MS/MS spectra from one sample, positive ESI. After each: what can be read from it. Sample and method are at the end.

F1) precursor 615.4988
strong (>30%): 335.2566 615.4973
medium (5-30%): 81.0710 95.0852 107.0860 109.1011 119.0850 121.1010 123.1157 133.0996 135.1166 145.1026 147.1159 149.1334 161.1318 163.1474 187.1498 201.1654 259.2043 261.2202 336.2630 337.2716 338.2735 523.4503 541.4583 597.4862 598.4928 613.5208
Ion formula C39H67O5+; adduct and structure open. tR 10.5 min.

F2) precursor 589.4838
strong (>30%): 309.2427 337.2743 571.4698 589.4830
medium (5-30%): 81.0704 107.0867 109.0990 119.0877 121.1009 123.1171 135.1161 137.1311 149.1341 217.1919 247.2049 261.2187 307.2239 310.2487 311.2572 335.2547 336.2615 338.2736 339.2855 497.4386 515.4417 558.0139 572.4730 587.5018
Ion C37H65O5+, likely [M+H]+ of C37H64O5; structure open. tR 10.4 min.

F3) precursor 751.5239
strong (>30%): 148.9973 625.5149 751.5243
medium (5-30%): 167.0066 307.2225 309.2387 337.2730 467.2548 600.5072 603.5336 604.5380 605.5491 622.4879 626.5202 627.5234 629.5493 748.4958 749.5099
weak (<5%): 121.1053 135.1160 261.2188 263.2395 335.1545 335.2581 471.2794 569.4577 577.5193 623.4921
Ion C41H77NaO8P+, likely [M+Na]+ of C41H77O8P; structure open. Likely class: Glycerophospholipids. tR 10.1 min.
Annotated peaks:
- 751.5243 = C41H77NaO8P+ (precursor)
- 629.5493 = C39H74NaO4+ (loss of C2H3O4P)
- 337.2730 = C21H37O3+
- 148.9973 = C2H7NaO4P+
- 135.1160 = C10H15+
Ranked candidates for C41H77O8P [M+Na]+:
- CCCCCCCCC=CCCCCCCCC(=O)OCC(COP(=O)(O)OCC)OC(=O)CCCCCCCC=CCCCCCCCC (30%)
- CCCCCCCCC=CCCCCCCCC(=O)OCC(COP(=O)(OC)OC)OC(=O)CCCCCCCC=CCCCCCCCC (7%)
- none of these (63%)

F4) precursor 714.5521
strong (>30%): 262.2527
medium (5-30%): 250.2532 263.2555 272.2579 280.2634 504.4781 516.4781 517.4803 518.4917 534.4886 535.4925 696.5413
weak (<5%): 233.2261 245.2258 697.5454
A weak lead: HexCer 34:2;O3, C40H75NO9, [M+H]+. tR 10.0 min.
Annotated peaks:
- 696.5413 = C40H74NO8+ (loss of H2O)
- 534.4886 = C34H64NO3+ (loss of C6H12O6)
- 518.4917 = C34H64NO2+ (loss of C6H12O7)
- 516.4781 = C34H62NO2+ (loss of C6H14O7)
- 504.4781 = C33H62NO2+
- 280.2634 = C18H34NO+
- 272.2579 = C16H34NO2+
- 262.2527 = C18H32N+
- 250.2532 = C17H32N+
- 245.2258 = C18H29+

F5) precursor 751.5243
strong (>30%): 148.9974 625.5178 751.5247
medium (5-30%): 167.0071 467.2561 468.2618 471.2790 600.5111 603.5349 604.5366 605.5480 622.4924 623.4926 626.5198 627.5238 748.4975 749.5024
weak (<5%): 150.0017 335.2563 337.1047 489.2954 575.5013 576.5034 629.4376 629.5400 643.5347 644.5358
Ion C41H77NaO8P+, likely [M+Na]+ of C41H77O8P; structure open. Likely class: Glycerophospholipids. tR 10.1 min.
Annotated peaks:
- 751.5247 = C41H77NaO8P+ (precursor)
- 605.5480 = C37H74NaO4+ (loss of C4H3O4P)
- 603.5349 = C39H71O4+ (loss of C2H6NaO4P)
- 489.2954 = C23H47NaO7P+
- 167.0071 = C2H9NaO5P+
- 148.9974 = C2H7NaO4P+
Ranked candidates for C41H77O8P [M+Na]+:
- CCCCCCCCC=CCCCCCCCC(=O)OCC(COP(=O)(O)OCC)OC(=O)CCCCCCCC=CCCCCCCCC (30%)
- CCCCCCCCC=CCCCCCCCC(=O)OCC(COP(=O)(OC)OC)OC(=O)CCCCCCCC=CCCCCCCCC (7%)
- none of these (63%)

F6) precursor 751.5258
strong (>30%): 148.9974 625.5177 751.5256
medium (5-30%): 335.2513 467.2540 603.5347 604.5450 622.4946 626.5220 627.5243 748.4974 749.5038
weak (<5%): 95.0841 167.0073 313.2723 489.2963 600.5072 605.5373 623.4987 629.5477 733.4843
Ion C41H77NaO8P+, likely [M+Na]+ of C41H77O8P; structure open. Likely class: Glycerophospholipids. tR 10.3 min.
Annotated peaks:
- 751.5256 = C41H77NaO8P+ (precursor)
- 603.5347 = C39H71O4+ (loss of C2H6NaO4P)
- 467.2540 = C23H41NaO6P+
- 167.0073 = C2H9NaO5P+
- 148.9974 = C2H7NaO4P+
Ranked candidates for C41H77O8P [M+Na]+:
- CCCCCCCCC=CCCCCCCCC(=O)OCC(COP(=O)(O)OCC)OC(=O)CCCCCCCC=CCCCCCCCC (30%)
- CCCCCCCCC=CCCCCCCCC(=O)OCC(COP(=O)(OC)OC)OC(=O)CCCCCCCC=CCCCCCCCC (7%)
- none of these (63%)

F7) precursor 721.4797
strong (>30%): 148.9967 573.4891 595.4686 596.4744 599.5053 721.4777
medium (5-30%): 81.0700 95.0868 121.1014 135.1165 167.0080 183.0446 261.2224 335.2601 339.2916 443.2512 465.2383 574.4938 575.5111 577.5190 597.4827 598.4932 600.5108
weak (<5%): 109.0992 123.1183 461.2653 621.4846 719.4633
Ion C39H71NaO8P+, likely [M+Na]+ of C39H71O8P; structure open. tR 10.0 min.
Annotated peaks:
- 721.4777 = C39H71NaO8P+ (precursor)
- 577.5190 = C37H69O4+ (loss of C2H2NaO4P)
- 573.4891 = C37H65O4+ (loss of C2H6NaO4P)
- 465.2383 = C23H39NaO6P+
- 183.0446 = C12H7O2+
- 167.0080 = C2H9NaO5P+
- 148.9967 = C2H7NaO4P+
- 135.1165 = C10H15+
- 121.1014 = C9H13+
- 81.0700 = C6H9+
Ranked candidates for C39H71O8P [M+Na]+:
- CCC=CCC=CCC=CCCCCCCCC(=O)OC(COC(=O)CCCCCCCCCCCCCCC)COP(=O)(O)OCC (30%)
- CCCCCC=CCCCCCCCC(=O)OCC(COP(=O)(O)OCC)OC(=O)CCCCCCCC=CCC=CCCCCCC (5%)
- CCC=CCC=CCC=CCCCCCCCCCC(=O)OC(COC(=O)CCCCCCCCCCCCC)COP(=O)(O)OCC (4%)
- none of these (61%)

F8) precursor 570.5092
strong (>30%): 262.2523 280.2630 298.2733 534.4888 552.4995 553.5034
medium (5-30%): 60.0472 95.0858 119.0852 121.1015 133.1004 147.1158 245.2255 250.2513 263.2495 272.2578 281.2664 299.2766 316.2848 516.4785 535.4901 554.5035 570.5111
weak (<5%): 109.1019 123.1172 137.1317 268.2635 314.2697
Ion C34H68NO5+, likely [M+H]+ of C34H67NO5; structure open. tR 10.4 min.
Annotated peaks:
- 570.5111 = C34H68NO5+ (precursor)
- 552.4995 = C34H66NO4+ (loss of H2O)
- 534.4888 = C34H64NO3+ (loss of 2 H2O)
- 516.4785 = C34H62NO2+ (loss of 3 H2O)
- 316.2848 = C18H38NO3+
- 298.2733 = C18H36NO2+
- 280.2630 = C18H34NO+
- 272.2578 = C16H34NO2+
- 268.2635 = C17H34NO+
- 262.2523 = C18H32N+
- 245.2255 = C18H29+
- 137.1317 = C10H17+
- 133.1004 = C10H13+
- 123.1172 = C9H15+
- 121.1015 = C9H13+
- 119.0852 = C9H11+
- 109.1019 = C8H13+
- 95.0858 = C7H11+

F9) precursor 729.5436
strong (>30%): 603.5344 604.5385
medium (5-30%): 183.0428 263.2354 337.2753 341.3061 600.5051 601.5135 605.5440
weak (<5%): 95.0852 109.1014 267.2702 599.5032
[M+H]+ of C41H77O8P; a weak lead is CCCCCC=CCC=CCCCCCCCC(=O)OC(COC(=O)CCCCCCCCCCCCCCCCC)COP(=O)(O)OCC or something close to it. tR 10.0 min.
Annotated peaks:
- 603.5344 = C39H71O4+ (loss of C2H7O4P)
- 341.3061 = C21H41O3+
Ranked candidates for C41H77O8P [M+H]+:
- CCCCCC=CCC=CCCCCCCCC(=O)OC(COC(=O)CCCCCCCCCCCCCCCCC)COP(=O)(O)OCC (63%)
- none of these (37%)

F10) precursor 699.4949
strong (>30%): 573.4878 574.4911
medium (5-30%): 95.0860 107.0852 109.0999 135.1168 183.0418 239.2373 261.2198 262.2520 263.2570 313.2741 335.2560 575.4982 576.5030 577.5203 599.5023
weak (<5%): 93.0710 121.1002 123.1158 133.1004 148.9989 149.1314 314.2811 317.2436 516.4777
[M+H]+ of C39H71O8P; a weak lead is CCC=CCC=CCC=CCCCCCCCC(=O)OC(COC(=O)CCCCCCCCCCCCCCC)COP(=O)(O)OCC or something close to it. Likely class: Glycerophospholipids. tR 10.0 min.
Annotated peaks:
- 599.5023 = C39H67O4+ (loss of H5O4P)
- 577.5203 = C37H69O4+ (loss of C2H3O4P)
- 573.4878 = C37H65O4+ (loss of C2H7O4P)
- 313.2741 = C19H37O3+
- 239.2373 = C16H31O+
- 183.0418 = C5H12O5P+
- 135.1168 = C10H15+
- 107.0852 = C8H11+
- 95.0860 = C7H11+
Ranked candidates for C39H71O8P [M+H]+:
- CCC=CCC=CCC=CCCCCCCCC(=O)OC(COC(=O)CCCCCCCCCCCCCCC)COP(=O)(O)OCC (66%)
- CCC=CCC=CCC=CCCCCCCCC(=O)OCC(COP(=O)(O)OCC)OC(=O)CCCCCCCCCCCCCCC (in silico) (4%)
- none of these (30%)

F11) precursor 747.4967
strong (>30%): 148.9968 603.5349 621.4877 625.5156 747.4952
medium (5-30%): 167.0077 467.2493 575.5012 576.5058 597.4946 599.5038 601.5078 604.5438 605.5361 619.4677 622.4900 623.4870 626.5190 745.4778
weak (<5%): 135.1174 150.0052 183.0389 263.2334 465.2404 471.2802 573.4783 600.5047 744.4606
Ion C41H73NaO8P+, likely [M+Na]+ of C41H73O8P; structure open. tR 10.4 min.
Annotated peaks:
- 747.4952 = C41H73NaO8P+ (precursor)
- 625.5156 = C39H70NaO4+ (loss of C2H3O4P)
- 604.5438 = C39H72O4+•
- 603.5349 = C39H71O4+ (loss of C2H2NaO4P)
- 599.5038 = C39H67O4+ (loss of C2H6NaO4P)
- 575.5012 = C35H68NaO4+ (loss of C6H5O4P)
- 465.2404 = C25H38O6P+
- 167.0077 = C2H9NaO5P+
- 148.9968 = C2H7NaO4P+
Ranked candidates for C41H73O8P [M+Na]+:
- CCCCCC=CCC=CCCCCCCCC(=O)OCC(COP(=O)(O)OCC)OC(=O)CCCCCCCC=CCC=CCCCCC (30%)
- CCCC=CCC=CCCCCCCCC(=O)OCC(COP(=O)(O)OCC)OC(=O)CCCCCCCCCC=CCC=CCCCCC (12%)
- CCC=CCC=CCC=CCC=CCCC(=O)OC(COC(=O)CCCCCCCCCCCCCCCCCCC)COP(=O)(O)OCC (5%)
- CCCCC=CCC=CCCCCCCCC(=O)OCC(COP(=O)(O)OCC)OC(=O)CCCCCCCC=CCC=CCCCCCC (4%)
- none of these (49%)

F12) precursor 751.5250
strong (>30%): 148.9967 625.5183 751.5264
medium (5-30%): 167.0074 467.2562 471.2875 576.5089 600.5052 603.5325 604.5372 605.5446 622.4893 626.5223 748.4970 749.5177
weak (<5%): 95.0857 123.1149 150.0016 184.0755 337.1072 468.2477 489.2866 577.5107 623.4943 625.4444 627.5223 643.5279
Ion C41H77NaO8P+, likely [M+Na]+ of C41H77O8P; structure open. Likely class: Glycerophospholipids. tR 10.2 min.
Annotated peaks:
- 751.5264 = C41H77NaO8P+ (precursor)
- 603.5325 = C37H72NaO4+ (loss of C4H5O4P)
- 471.2875 = C25H44O6P+
- 167.0074 = C2H9NaO5P+
- 148.9967 = C2H7NaO4P+
Ranked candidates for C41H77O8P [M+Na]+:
- CCCCCCCCC=CCCCCCCCC(=O)OCC(COP(=O)(O)OCC)OC(=O)CCCCCCCC=CCCCCCCCC (30%)
- CCCCCCCCC=CCCCCCCCC(=O)OCC(COP(=O)(OC)OC)OC(=O)CCCCCCCC=CCCCCCCCC (7%)
- none of these (63%)

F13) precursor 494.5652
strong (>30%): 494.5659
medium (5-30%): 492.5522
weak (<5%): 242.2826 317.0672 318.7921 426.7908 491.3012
Ion formula C34H72N+; adduct and structure open. This scan alone may not settle the call. tR 10.4 min.

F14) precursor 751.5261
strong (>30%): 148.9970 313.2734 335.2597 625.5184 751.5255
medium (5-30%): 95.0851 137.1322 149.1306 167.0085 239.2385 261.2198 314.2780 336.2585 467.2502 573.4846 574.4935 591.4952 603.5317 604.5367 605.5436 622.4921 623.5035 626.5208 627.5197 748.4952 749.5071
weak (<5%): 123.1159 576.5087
Ion C41H77NaO8P+, likely [M+Na]+ of C41H77O8P; structure open. This scan alone may not settle the call. tR 10.2 min.
Annotated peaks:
- 751.5255 = C41H77NaO8P+ (precursor)
- 603.5317 = C37H72NaO4+ (loss of C4H5O4P)
- 591.4952 = C35H68NaO5+ (loss of C6H9O3P)
- 573.4846 = C35H66NaO4+ (loss of C6H11O4P)
- 313.2734 = C19H37O3+
- 261.2198 = C16H30NaO+
- 167.0085 = C2H9NaO5P+
- 148.9970 = C2H7NaO4P+
- 137.1322 = C10H17+
- 123.1159 = C9H15+
- 95.0851 = C7H11+
Ranked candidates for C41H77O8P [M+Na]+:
- CCCCCCCCC=CCCCCCCCC(=O)OCC(COP(=O)(O)OCC)OC(=O)CCCCCCCC=CCCCCCCCC (30%)
- CCCCCCCCC=CCCCCCCCC(=O)OCC(COP(=O)(OC)OC)OC(=O)CCCCCCCC=CCCCCCCCC (8%)
- CCCCCC=CCC=CCCCCCCCCCC(=O)OC(COC(=O)CCCCCCCCCCCCCCC)COP(=O)(O)OCC (3%)
- CCCCCCCCC=CCCCCCCCC(=O)OC(COC(=O)C(C=CCCCCCCCC)CCCCCC)COP(=O)(OC)OC (3%)
- none of these (56%)

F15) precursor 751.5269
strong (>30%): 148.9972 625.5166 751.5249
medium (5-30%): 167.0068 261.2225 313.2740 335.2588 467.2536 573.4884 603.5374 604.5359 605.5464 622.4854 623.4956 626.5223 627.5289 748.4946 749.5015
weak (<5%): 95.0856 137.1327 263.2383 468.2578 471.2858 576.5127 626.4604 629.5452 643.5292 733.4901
Ion C41H77NaO8P+, likely [M+Na]+ of C41H77O8P; structure open. Likely class: Glycerophospholipids. tR 10.3 min.
Annotated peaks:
- 751.5249 = C41H77NaO8P+ (precursor)
- 605.5464 = C37H74NaO4+ (loss of C4H3O4P)
- 573.4884 = C37H65O4+ (loss of C4H12NaO4P)
- 467.2536 = C23H41NaO6P+
- 335.2588 = C21H35O3+
- 313.2740 = C19H37O3+
- 148.9972 = C2H7NaO4P+
Ranked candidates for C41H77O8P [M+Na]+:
- CCCCCCCCC=CCCCCCCCC(=O)OCC(COP(=O)(O)OCC)OC(=O)CCCCCCCC=CCCCCCCCC (30%)
- CCCCCCCCC=CCCCCCCCC(=O)OCC(COP(=O)(OC)OC)OC(=O)CCCCCCCC=CCCCCCCCC (7%)
- none of these (63%)

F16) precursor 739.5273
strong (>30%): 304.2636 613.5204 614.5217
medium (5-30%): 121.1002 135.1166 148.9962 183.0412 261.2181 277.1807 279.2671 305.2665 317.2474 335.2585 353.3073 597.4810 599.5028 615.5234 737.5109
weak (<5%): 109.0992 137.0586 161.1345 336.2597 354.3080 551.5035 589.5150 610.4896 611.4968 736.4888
Ion C42H76O8P+, likely [M+H]+ of C42H75O8P; structure open. tR 10.5 min.

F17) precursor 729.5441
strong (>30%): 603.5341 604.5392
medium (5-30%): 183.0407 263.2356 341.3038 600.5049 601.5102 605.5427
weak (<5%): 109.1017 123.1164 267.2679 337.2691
[M+H]+ of C41H77O8P; a weak lead is CCCCCC=CCC=CCCCCCCCC(=O)OC(COC(=O)CCCCCCCCCCCCCCCCC)COP(=O)(O)OCC or something close to it. tR 10.0 min.
Annotated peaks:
- 603.5341 = C39H71O4+ (loss of C2H7O4P)
- 341.3038 = C21H41O3+
- 267.2679 = C18H35O+
- 183.0407 = C5H12O5P+
- 123.1164 = C9H15+
- 109.1017 = C8H13+
Ranked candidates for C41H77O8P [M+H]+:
- CCCCCC=CCC=CCCCCCCCC(=O)OC(COC(=O)CCCCCCCCCCCCCCCCC)COP(=O)(O)OCC (63%)
- none of these (37%)

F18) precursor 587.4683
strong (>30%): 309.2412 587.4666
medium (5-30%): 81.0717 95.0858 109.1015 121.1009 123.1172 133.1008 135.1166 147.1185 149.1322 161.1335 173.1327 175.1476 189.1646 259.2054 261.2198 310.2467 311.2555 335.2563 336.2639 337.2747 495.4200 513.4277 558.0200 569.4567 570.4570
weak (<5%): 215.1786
Ion formula C37H63O5+; adduct and structure open. Likely class: Glycerolipids. tR 10.1 min.
Annotated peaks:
- 587.4666 = C37H63O5+ (precursor)
- 569.4567 = C37H61O4+ (loss of H2O)
- 495.4200 = C34H55O2+ (loss of C3H8O3)
- 337.2747 = C21H37O3+
- 259.2054 = C18H27O+
- 215.1786 = C16H23+
- 189.1646 = C14H21+
- 175.1476 = C13H19+
- 173.1327 = C13H17+
- 149.1322 = C11H17+
- 135.1166 = C10H15+
- 133.1008 = C10H13+
- 123.1172 = C9H15+
- 121.1009 = C9H13+
- 109.1015 = C8H13+
- 95.0858 = C7H11+

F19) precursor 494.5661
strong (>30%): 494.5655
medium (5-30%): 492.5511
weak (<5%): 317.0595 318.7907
Ion formula C34H72N+; adduct and structure open. tR 10.4 min.

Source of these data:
Source given for the study: food metagenome
MS platform: maXis
This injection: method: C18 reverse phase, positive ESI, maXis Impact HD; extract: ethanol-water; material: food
Data set: GFOP - Food - Plate1-26;28
Keywords: Food, Global FoodOmics, GFOP, Beverage
Repository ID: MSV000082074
